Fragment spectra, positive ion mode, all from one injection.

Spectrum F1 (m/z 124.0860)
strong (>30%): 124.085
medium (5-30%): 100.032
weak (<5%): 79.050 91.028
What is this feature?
Best ion formula, uncertain: C6H10N3+. A better scan would help confirm this. It comes off at 7.7 min.

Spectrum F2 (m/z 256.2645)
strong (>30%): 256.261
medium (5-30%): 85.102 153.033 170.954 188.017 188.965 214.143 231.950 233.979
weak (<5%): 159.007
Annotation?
Best ion formula, uncertain: C16H34NO+. A better scan would help confirm this. It comes off at 6.5 min.

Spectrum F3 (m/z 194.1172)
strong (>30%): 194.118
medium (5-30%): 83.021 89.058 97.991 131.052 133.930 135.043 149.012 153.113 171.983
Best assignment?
Best ion formula, uncertain: C11H16NO2+. It comes off at 5.7 min.

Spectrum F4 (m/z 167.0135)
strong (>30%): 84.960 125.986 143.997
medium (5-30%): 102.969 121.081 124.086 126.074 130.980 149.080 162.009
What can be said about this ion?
Likely inorganic or metal-containing ion. Confidence 0.80. It comes off at 4.5 min.

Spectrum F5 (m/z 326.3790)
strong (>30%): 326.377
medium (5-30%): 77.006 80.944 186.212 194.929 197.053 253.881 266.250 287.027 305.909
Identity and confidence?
Best ion formula, uncertain: C22H48N+. A better scan would help confirm this. It comes off at 5.8 min.

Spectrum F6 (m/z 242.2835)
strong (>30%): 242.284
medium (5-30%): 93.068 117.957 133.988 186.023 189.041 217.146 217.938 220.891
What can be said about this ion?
Best ion formula, uncertain: C16H36N+. It comes off at 4.6 min.

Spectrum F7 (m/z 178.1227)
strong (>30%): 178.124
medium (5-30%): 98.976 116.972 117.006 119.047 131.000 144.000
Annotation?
Best ion formula, uncertain: C11H16NO+. A better scan would help confirm this. It comes off at 4.6 min.

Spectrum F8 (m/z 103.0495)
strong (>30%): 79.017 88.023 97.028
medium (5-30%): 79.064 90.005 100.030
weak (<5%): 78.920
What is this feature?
Best ion formula, uncertain: C3H7N2O2+. A better scan would help confirm this. Much of the strong signal is not assigned to this ion. It comes off at 5.9 min.

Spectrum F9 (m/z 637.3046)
strong (>30%): 581.242 [C29H43O8P2+] 637.304 [precursor]
medium (5-30%): 337.021 393.082 525.183 [C25H35O8P2+] 582.241
weak (<5%): 147.118 [C11H15+] 469.114 [C21H27O8P2+] 526.172 583.256 [C29H45O8P2+]
What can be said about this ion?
Best ion formula, uncertain: C33H51O8P2+. Confidence 0.58. It comes off at 7.7 min.
Ranked candidates for C33H50O8P2 [M+H]+: 0.27 CC(C)(C)c1ccc(OP2(=O)OCC3(CO2)COP(=O)(Oc2ccc(C(C)(C)C)cc2C(C)(C)C)OC3)c(C(C)(C)C)c1 | 0.73 not listed

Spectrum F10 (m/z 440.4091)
strong (>30%): 440.409 [precursor]
medium (5-30%): 283.263 [C18H35O2+] 284.267 300.288 [C18H38NO2+] 340.320 [C21H42NO2+]
weak (<5%): 123.113 143.097 341.320 [C25H41+] 378.856 398.157
What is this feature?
Best ion formula, uncertain: C27H54NO3+. Confidence 0.71. It comes off at 5.5 min.

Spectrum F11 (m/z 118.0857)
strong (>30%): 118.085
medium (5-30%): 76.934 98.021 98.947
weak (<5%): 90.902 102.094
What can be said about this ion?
Best ion formula, uncertain: C5H12NO2+. A better scan would help confirm this. It comes off at 6.8 min.

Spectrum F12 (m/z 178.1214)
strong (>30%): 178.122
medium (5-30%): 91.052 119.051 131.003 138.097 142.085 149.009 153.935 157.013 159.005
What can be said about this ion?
Best ion formula, uncertain: C11H16NO+. A better scan would help confirm this. It comes off at 6.8 min.

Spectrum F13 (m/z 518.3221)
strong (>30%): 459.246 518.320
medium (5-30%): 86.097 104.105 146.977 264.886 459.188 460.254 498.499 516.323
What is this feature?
Probably LPC 16:0, C24H50NO7P, as [M+Na]+. It comes off at 4.5 min.

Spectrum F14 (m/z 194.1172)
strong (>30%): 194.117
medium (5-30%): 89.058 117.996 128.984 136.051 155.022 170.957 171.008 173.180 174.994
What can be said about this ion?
Best ion formula, uncertain: C11H16NO2+. It comes off at 4.1 min.

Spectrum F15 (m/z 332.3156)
strong (>30%): 332.314 [precursor]
medium (5-30%): 284.293 [C18H38NO+]
weak (<5%): 194.990 214.950 217.963 267.318 285.297 314.321 315.099 330.323
Annotation?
Best ion formula, uncertain: C19H42NO3+. Confidence 0.59. It comes off at 4.0 min.

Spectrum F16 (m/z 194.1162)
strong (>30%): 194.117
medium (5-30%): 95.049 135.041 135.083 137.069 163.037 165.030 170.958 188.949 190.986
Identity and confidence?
Best ion formula, uncertain: C11H16NO2+. A better scan would help confirm this. Much of the strong signal is not assigned to this ion. It comes off at 7.9 min.

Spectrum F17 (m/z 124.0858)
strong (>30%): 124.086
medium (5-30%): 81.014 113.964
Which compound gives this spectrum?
Best ion formula, uncertain: C6H10N3+. A better scan would help confirm this. It comes off at 5.0 min.

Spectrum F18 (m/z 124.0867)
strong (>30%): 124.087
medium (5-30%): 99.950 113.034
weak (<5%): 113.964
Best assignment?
Best ion formula, uncertain: C6H10N3+. It comes off at 5.7 min.

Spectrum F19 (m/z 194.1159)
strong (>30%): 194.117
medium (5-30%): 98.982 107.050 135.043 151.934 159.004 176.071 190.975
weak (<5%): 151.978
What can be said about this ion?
Best ion formula, uncertain: C11H16NO2+. A better scan would help confirm this. It comes off at 7.3 min.

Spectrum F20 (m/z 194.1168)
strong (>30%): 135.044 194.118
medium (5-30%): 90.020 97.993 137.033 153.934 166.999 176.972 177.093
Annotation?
Best ion formula, uncertain: C11H16NO2+. It comes off at 6.9 min.

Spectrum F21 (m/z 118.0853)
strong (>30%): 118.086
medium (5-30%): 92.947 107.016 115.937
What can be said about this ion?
Best ion formula, uncertain: C5H12NO2+. A better scan would help confirm this. It comes off at 7.1 min.

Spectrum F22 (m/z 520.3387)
strong (>30%): 184.074 [C5H15NO4P+] 520.342 [precursor]
medium (5-30%): 104.105
weak (<5%): 86.097 [C5H12N+] 183.943 185.071 481.244 502.327 [C26H49NO6P+]
What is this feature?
Tentatively the lipid LPC 18:2 (C26H50NO7P, [M+H]+). A better scan would help confirm this. Confidence 0.69. It comes off at 4.2 min.

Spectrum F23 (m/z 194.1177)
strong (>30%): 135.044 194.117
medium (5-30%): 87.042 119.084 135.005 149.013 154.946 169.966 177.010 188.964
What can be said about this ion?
Best ion formula, uncertain: C11H16NO2+. It comes off at 4.6 min.

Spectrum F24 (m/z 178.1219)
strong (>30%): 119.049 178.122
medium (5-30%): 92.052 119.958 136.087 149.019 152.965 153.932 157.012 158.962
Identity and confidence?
Best ion formula, uncertain: C11H16NO+. It comes off at 6.2 min.

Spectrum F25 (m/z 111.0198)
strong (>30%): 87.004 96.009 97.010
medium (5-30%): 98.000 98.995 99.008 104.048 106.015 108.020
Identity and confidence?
Not annotated. It comes off at 6.9 min.

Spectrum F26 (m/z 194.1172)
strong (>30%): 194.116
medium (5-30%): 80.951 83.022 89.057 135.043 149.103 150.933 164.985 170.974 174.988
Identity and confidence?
Best ion formula, uncertain: C11H16NO2+. It comes off at 6.2 min.

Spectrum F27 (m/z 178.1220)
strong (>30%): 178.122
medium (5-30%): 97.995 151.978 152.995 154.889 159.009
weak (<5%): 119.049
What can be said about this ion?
Best ion formula, uncertain: C11H16NO+. A better scan would help confirm this. It comes off at 7.3 min.

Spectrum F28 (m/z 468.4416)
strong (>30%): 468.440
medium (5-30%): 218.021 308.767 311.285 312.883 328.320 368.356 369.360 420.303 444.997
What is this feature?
Best ion formula, uncertain: C29H58NO3+. It comes off at 6.6 min.

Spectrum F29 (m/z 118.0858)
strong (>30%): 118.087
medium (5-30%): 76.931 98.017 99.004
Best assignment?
Best ion formula, uncertain: C5H12NO2+. It comes off at 5.5 min.

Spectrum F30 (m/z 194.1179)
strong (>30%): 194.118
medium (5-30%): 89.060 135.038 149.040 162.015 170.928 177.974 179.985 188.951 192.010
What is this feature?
Best ion formula, uncertain: C11H16NO2+. It comes off at 5.1 min.

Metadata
Organism or sample type: Mus musculus
Mass spectrometer: Bruker impact HD (Q-TOF)
Preparation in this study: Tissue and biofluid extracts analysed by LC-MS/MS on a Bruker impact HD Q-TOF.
Time: embryonic day 17.5
Dataset: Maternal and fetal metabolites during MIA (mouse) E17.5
